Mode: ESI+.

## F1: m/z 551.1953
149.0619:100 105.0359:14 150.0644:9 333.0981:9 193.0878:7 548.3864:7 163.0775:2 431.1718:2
Tentative composition C30H31O10+. A better scan would help confirm this. Some main peaks are unassigned, so the spectrum may be mixed. Retention time: 6.6 min.

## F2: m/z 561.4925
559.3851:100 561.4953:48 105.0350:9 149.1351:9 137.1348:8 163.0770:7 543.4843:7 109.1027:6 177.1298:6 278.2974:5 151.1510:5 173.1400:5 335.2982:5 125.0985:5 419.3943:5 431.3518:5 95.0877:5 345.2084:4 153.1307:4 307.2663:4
Tentative composition C36H65O4+. A better scan would help confirm this. Retention time: 6.6 min.

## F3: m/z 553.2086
553.2083:100[C28H34NaO10+ (precursor)] 333.0982:29 431.1721:16 334.0999:5 432.1753:4 233.0813:3 551.3244:2 105.0351:2[C7H5O+] 163.0772:2[C10H11O2+] 551.6589:1 149.0617:1 243.1029:1 361.1309:1 335.1036:1 433.1806:1 89.0623:1
Tentative composition C28H34NaO10+. A better scan would help confirm this. Retention time: 6.7 min.
Chance of each structure for C28H34O10 [M+Na]+: bis[2-(2-benzoyloxyethoxy)ethyl] hexanedioate, O=C(CCCCC(=O)OCCOCCOC(=O)c1ccccc1)OCCOCCOC(=O)c1ccccc1 0.34; not listed 0.66

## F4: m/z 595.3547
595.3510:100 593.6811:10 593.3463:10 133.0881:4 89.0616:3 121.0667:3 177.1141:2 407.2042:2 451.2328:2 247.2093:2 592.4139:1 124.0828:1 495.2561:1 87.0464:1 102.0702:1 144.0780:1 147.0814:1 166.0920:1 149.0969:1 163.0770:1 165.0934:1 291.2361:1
Small ions: 89.0616 C4H9O2+. Possible markers: 89.0616 (polyethylene glycol unit). Retention time: 6.8 min.

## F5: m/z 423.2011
423.1997:100[C20H32NaO8+ (precursor)] 367.1371:23[C16H24NaO8+] 421.2634:5 385.1809:2[C17H30NaO8+] 368.1471:2 227.2040:2 311.0710:1[C12H16NaO8+] 189.0415:1[C7H9O6+] 221.9614:1 105.0365:1 80.0566:1 353.2011:1 196.0870:1 369.1418:1 397.1700:1 283.0490:1
Likely formula C20H32O8 ([M+Na]+, ion C20H32NaO8+). Another ion of the same compound would help confirm this. Retention time: 6.9 min.

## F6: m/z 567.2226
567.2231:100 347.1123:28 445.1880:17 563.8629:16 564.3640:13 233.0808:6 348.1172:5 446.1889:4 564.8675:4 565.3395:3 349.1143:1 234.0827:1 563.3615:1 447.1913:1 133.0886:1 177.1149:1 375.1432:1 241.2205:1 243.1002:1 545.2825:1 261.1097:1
Likely formula C29H36O10 ([M+Na]+, ion C29H36NaO10+). A better scan would help confirm this. Retention time: 7.0 min.

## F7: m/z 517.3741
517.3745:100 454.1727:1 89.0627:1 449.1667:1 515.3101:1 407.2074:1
Tentative composition C26H54NaO8+. A better scan would help confirm this. Retention time: 7.0 min.

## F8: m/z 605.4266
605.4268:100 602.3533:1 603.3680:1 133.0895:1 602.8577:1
Tentative composition C32H61O10+. Retention time: 7.0 min.

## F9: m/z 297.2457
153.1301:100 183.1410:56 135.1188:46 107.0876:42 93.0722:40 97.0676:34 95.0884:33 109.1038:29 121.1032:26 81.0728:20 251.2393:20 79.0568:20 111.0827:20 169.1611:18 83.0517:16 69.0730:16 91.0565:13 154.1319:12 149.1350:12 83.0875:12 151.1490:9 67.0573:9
The ion is C18H33O3+. A better scan would help confirm this. Some main peaks are unassigned, so the spectrum may be mixed. Retention time: 7.0 min.

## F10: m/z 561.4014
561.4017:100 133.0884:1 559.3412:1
Tentative composition C28H58NaO9+. A better scan would help confirm this. Retention time: 7.0 min.

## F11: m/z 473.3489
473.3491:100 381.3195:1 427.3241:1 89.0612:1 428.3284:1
Tentative composition C24H50NaO7+. A better scan would help confirm this. Retention time: 7.0 min.

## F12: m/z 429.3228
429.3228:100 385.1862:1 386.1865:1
The ion is C24H45O6+. A better scan would help confirm this. Retention time: 7.0 min.

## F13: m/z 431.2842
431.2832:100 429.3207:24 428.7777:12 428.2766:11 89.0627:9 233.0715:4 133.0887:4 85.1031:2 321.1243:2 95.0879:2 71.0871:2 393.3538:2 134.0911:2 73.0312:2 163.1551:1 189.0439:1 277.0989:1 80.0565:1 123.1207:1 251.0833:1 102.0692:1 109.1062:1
Small ions: 163.1551 C6H19N4O+, 85.1031 C6H13+, 71.0871 C5H11+. Retention time: 7.1 min.

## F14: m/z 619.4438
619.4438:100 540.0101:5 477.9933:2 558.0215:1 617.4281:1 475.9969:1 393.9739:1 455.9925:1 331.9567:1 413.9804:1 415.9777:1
Tentative composition C31H64NaO10+. Another ion of the same compound would help confirm this. Retention time: 7.1 min.

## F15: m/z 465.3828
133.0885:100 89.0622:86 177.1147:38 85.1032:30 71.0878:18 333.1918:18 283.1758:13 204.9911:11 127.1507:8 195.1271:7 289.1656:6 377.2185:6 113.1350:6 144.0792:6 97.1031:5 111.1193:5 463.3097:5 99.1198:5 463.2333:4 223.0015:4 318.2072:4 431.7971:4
Tentative composition C25H53O7+. A better scan would help confirm this. Some main peaks are unassigned, so the spectrum may be mixed. Retention time: 7.3 min.

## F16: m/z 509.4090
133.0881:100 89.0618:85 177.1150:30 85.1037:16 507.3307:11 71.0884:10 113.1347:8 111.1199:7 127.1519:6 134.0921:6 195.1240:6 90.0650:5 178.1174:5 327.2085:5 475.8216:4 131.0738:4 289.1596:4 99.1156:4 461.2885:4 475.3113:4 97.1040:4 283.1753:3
Tentative composition C27H57O8+. A better scan would help confirm this. Some main peaks are unassigned, so the spectrum may be mixed. Retention time: 7.3 min.

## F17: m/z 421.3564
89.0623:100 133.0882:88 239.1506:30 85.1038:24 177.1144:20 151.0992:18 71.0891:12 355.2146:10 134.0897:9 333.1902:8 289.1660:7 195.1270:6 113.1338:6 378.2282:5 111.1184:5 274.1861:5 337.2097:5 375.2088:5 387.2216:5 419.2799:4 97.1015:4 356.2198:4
Tentative composition C23H49O6+. The call may need more than this one scan. Some main peaks are unassigned, so the spectrum may be mixed. Retention time: 7.3 min.

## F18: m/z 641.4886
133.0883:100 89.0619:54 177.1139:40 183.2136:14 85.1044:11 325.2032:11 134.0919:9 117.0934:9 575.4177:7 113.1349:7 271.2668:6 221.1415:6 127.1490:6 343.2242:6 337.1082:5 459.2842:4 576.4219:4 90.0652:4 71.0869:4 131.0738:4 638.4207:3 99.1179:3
Tentative composition C33H69O11+. A better scan would help confirm this. Some main peaks are unassigned, so the spectrum may be mixed. Retention time: 7.3 min.

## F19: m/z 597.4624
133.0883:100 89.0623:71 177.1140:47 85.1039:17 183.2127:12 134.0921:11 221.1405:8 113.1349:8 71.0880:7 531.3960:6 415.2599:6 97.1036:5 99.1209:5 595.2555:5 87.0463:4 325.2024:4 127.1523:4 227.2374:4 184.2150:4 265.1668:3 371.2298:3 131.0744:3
Tentative composition C31H65O10+. A better scan would help confirm this. Some main peaks are unassigned, so the spectrum may be mixed. Retention time: 7.3 min.

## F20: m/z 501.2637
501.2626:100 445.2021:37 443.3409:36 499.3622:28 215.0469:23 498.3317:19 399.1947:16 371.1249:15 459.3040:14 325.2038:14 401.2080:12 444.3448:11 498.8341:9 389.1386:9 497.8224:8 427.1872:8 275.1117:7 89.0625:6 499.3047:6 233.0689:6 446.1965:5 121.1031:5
Neutral losses: C4H8 to 445.2021. Small ions: 121.1031 C9H13+. Retention time: 7.4 min.

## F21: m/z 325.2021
325.2018:100[C16H30NaO5+ (precursor)] 269.1383:10[C12H22NaO5+] 270.1419:1 131.0399:1 149.0507:1
Likely formula C16H30O5 ([M+Na]+, ion C16H30NaO5+). Another ion of the same compound would help confirm this. Retention time: 7.4 min.

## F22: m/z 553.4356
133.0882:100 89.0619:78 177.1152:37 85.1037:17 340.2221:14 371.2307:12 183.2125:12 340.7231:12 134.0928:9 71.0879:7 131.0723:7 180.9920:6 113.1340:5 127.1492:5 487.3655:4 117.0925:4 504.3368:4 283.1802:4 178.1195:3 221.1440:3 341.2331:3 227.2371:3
Tentative composition C29H61O9+. A better scan would help confirm this. Some main peaks are unassigned, so the spectrum may be mixed. Retention time: 7.4 min.

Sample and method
Species: Homo sapiens
MS platform: maXis
Preparation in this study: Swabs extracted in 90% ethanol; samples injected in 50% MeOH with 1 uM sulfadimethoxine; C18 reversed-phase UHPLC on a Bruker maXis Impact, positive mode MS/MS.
Run details: method: C18 RP-UHPLC, positive, Bruker maXis Impact; treatment: before probiotic supplement; material: rectal swab; clinical group: pregnant
Data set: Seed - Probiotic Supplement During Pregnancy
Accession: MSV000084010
